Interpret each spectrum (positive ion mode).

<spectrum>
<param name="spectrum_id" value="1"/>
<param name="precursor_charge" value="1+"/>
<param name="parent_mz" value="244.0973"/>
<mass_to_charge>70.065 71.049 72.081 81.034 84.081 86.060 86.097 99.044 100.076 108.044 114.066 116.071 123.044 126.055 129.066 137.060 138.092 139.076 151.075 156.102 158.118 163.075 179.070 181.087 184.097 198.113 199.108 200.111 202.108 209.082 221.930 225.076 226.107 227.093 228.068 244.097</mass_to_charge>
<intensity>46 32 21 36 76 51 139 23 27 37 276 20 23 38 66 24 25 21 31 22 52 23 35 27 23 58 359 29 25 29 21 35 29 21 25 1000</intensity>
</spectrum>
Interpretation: Ion formula probably C14H14NO3+. A better scan would help confirm this. RT 1.1 min.

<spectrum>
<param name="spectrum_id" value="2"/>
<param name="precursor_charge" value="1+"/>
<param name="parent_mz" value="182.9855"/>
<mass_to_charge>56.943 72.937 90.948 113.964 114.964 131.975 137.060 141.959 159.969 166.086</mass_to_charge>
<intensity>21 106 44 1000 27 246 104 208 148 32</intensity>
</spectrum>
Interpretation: Likely inorganic or metal-containing ion. Confidence 0.80. RT 1.1 min.

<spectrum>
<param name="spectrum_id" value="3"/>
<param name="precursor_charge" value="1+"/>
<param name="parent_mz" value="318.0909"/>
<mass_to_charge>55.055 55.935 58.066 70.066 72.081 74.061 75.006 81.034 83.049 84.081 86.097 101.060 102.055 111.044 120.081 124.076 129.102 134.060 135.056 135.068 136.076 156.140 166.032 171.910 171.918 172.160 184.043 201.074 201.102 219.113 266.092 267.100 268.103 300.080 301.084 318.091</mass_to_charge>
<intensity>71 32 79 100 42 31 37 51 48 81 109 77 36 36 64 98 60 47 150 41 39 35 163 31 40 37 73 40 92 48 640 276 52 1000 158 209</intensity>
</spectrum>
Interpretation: Likely formula C15H15N3O3S ([M+H]+, ion C15H16N3O3S+). A better scan would help confirm this. Confidence 0.77. RT 1.2 min.
Annotated peaks: 318.091 = precursor | 300.080 = C15H14N3O2S+ loss of H2O | 267.100 = C15H13N3O2+• | 266.092 = C15H12N3O2+ loss of H4OS | 219.113 = C12H15N2O2+ loss of C3HNOS | 201.102 = C12H13N2O+ | 201.074 = C13H13S+ | 184.043 = C8H10NO2S+ | 166.032 = C8H8NOS+ | 135.056 = C7H7N2O+ | 134.060 = C8H8NO+ | 124.076 = C7H10NO+ | 120.081 = C8H10N+ | 101.060 = C5H9O2+ | 84.081 = C5H10N+ | 83.049 = C5H7O+ | 81.034 = C5H5O+ | 72.081 = C4H10N+ | 70.066 = C4H8N+ | 58.066 = C3H8N+ | 55.055 = C4H7+

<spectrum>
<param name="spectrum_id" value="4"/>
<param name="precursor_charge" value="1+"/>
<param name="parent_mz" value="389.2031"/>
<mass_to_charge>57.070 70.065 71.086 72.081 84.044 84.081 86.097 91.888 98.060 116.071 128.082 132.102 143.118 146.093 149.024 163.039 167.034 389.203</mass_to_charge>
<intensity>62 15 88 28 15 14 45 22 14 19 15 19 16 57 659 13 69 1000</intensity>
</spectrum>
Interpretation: Likely formula C16H28N4O7 ([M+H]+, ion C16H29N4O7+). A better scan would help confirm this. Confidence 0.88. RT 1.2 min.
Annotated peaks: 389.203 = precursor | 167.034 = C8H7O4+ | 149.024 = C8H5O3+ | 146.093 = C5H12N3O2+ | 86.097 = C5H12N+ | 72.081 = C4H10N+ | 71.086 = C5H11+ | 57.070 = C4H9+

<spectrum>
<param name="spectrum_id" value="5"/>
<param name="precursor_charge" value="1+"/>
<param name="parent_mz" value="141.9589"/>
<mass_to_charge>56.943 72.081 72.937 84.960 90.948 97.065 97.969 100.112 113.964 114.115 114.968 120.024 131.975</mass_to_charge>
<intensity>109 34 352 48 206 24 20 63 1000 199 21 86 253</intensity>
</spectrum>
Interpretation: Likely inorganic or metal-containing ion. Confidence 0.80. RT 1.2 min.

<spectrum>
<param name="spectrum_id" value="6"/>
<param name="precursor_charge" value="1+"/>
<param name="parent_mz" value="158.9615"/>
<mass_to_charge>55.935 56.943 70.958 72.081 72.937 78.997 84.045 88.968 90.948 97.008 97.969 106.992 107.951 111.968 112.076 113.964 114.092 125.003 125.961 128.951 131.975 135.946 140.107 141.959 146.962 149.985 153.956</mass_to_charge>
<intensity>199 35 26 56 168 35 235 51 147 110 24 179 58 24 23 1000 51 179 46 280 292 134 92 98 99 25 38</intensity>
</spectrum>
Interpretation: Likely inorganic or metal-containing ion. Confidence 0.80. RT 1.2 min.

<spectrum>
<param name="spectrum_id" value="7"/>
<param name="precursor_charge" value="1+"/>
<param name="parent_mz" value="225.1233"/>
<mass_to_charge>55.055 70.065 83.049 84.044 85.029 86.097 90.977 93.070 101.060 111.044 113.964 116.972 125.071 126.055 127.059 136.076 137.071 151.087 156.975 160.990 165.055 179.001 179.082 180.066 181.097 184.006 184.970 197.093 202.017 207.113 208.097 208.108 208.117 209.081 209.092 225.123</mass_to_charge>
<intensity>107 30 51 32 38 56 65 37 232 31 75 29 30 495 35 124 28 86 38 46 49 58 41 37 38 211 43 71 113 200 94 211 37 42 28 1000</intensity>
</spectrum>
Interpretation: Ion formula probably C11H17N2O3+. A better scan would help confirm this. Confidence 0.78. RT 1.2 min.
Annotated peaks: 225.123 = precursor | 209.092 = C10H13N2O3+ loss of CH4 | 208.097 = C11H14NO3+ loss of NH3 | 207.113 = C11H15N2O2+ loss of H2O | 197.093 = C9H13N2O3+ loss of C2H4 | 181.097 = C9H13N2O2+ loss of C2H4O | 180.066 = C9H10NO3+ loss of C2H7N | 179.082 = C9H11N2O2+ loss of C2H6O | 165.055 = C9H9O3+ loss of C2H8N2 | 151.087 = C8H11N2O+ loss of C3H6O2 | 137.071 = C7H9N2O+ loss of C4H8O2 | 136.076 = C8H10NO+ loss of C3H7NO2 | 126.055 = C6H8NO2+ loss of C5H9NO | 125.071 = C6H9N2O+ | 111.044 = C6H7O2+ | 101.060 = C5H9O2+ | 93.070 = C7H9+ | 86.097 = C5H12N+ | 85.029 = C4H5O2+ | 84.044 = C4H6NO+ | 83.049 = C5H7O+ | 70.065 = C4H8N+ | 55.055 = C4H7+

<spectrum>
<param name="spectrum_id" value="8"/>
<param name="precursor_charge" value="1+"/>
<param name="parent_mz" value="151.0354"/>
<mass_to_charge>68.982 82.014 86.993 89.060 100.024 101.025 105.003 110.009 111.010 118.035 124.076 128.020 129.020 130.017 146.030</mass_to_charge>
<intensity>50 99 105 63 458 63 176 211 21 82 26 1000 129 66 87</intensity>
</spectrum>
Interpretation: Reads as magnesium adduct ion (MgC5H7N2O2+). Confidence 0.79. RT 1.2 min.

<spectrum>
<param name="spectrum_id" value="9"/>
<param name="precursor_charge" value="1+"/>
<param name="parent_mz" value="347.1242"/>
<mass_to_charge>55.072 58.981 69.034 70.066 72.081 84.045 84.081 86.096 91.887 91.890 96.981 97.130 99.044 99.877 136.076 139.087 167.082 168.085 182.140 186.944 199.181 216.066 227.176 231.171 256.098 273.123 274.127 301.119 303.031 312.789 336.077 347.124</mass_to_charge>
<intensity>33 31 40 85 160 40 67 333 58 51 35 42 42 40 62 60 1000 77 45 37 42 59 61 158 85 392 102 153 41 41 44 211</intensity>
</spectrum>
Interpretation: Likely formula C17H18N2O6 ([M+H]+, ion C17H19N2O6+). Confidence 0.89. RT 1.2 min.
Annotated peaks: 347.124 = precursor | 301.119 = C16H17N2O4+ loss of CH2O2 | 273.123 = C15H17N2O3+ loss of C2H2O3 | 256.098 = C15H14NO3+ loss of C2H5NO3 | 216.066 = C12H10NO3+ | 167.082 = C8H11N2O2+ | 139.087 = C7H11N2O+ | 136.076 = C8H10NO+ | 99.044 = C5H7O2+ | 86.096 = C5H12N+ | 84.081 = C5H10N+ | 72.081 = C4H10N+ | 70.066 = C4H8N+ | 69.034 = C4H5O+

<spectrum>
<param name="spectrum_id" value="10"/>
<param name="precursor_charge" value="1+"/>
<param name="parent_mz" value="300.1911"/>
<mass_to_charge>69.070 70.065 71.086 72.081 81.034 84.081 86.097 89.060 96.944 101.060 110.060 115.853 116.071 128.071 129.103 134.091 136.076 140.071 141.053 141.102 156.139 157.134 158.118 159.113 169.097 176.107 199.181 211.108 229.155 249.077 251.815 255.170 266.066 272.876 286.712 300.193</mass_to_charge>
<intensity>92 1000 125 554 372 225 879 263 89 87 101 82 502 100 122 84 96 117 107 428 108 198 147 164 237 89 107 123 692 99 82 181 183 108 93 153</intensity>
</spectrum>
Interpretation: Likely formula C14H25N3O4 ([M+H]+, ion C14H26N3O4+). A better scan would help confirm this. Confidence 0.71. RT 1.3 min.
Annotated peaks: 300.193 = precursor | 255.170 = C13H23N2O3+ loss of CH3NO | 229.155 = C11H21N2O3+ loss of C3H5NO | 211.108 = C10H15N2O3+ loss of C4H11NO | 199.181 = C11H23N2O+ | 176.107 = C11H14NO+ | 169.097 = C8H13N2O2+ | 159.113 = C7H15N2O2+ | 158.118 = C8H16NO2+ | 157.134 = C8H17N2O+ | 156.139 = C9H18NO+ | 141.102 = C7H13N2O+ | 141.053 = C5H7N3O2+• | 140.071 = C7H10NO2+ | 136.076 = C8H10NO+ | 129.103 = C6H13N2O+ | 128.071 = C6H10NO2+ | 116.071 = C5H10NO2+ | 110.060 = C6H8NO+ | 101.060 = C5H9O2+ | 86.097 = C5H12N+ | 84.081 = C5H10N+ | 81.034 = C5H5O+ | 72.081 = C4H10N+ | 71.086 = C5H11+ | 70.065 = C4H8N+ | 69.070 = C5H9+
Possible structures for C14H25N3O4 [M+H]+ (probability): Ala-Pro-Ile, CCC(C)C(NC(=O)C1CCCN1C(=O)C(C)N)C(=O)O, p=0.30 | Ala-Pro-Leu, CC(C)CC(NC(=O)C1CCCN1C(=O)C(C)N)C(=O)O, p=0.07 | not listed, p=0.63

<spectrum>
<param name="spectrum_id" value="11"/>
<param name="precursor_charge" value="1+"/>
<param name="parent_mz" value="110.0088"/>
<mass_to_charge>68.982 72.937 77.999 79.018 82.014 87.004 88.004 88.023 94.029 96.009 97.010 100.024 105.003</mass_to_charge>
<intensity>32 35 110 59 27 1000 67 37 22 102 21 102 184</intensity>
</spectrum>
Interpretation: Reads as magnesium adduct ion (MgC3H4NO2+). Confidence 0.94. RT 1.3 min.

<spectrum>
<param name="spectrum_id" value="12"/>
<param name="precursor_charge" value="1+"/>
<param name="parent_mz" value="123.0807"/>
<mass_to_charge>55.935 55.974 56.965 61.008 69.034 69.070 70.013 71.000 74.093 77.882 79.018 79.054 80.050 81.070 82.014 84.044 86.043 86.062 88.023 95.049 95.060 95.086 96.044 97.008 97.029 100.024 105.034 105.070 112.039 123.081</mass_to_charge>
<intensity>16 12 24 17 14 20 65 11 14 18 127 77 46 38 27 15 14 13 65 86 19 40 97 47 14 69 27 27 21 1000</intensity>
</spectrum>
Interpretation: Likely formula C8H10O ([M+H]+, ion C8H11O+). RT 1.3 min.

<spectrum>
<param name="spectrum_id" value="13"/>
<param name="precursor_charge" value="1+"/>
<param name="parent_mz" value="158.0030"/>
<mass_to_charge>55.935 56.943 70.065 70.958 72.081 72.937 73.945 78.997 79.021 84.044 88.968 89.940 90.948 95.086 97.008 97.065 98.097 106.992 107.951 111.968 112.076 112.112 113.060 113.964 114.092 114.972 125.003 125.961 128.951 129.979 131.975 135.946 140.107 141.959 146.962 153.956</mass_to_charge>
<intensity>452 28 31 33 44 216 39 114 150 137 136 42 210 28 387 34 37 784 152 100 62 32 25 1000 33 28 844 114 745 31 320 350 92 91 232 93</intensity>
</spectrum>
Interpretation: Likely inorganic or metal-containing ion. Confidence 0.80. RT 1.3 min.

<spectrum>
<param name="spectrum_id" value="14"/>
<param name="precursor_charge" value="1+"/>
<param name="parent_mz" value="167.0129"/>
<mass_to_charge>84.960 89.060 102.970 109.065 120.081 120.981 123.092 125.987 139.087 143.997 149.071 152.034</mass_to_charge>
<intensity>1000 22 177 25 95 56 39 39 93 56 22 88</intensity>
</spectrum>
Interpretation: Reads as calcium adduct ion (CaC5H7N2O2+). Confidence 0.86. RT 1.3 min.

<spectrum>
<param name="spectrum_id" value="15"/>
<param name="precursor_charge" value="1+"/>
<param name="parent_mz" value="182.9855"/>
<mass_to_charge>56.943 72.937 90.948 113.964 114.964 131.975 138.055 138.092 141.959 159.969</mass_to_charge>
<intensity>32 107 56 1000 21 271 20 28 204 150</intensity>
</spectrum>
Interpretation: Likely inorganic or metal-containing ion. Confidence 0.80. RT 1.3 min.

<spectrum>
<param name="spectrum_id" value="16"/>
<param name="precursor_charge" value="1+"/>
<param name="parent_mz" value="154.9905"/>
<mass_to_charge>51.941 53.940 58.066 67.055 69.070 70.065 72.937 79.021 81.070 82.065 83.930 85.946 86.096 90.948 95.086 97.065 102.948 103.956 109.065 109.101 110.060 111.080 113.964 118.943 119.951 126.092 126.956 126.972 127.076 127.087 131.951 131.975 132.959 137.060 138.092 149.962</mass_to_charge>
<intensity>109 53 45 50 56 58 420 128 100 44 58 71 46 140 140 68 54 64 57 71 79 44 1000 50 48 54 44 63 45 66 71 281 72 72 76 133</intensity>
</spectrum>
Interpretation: Likely inorganic or metal-containing ion. Confidence 0.80. RT 1.3 min.

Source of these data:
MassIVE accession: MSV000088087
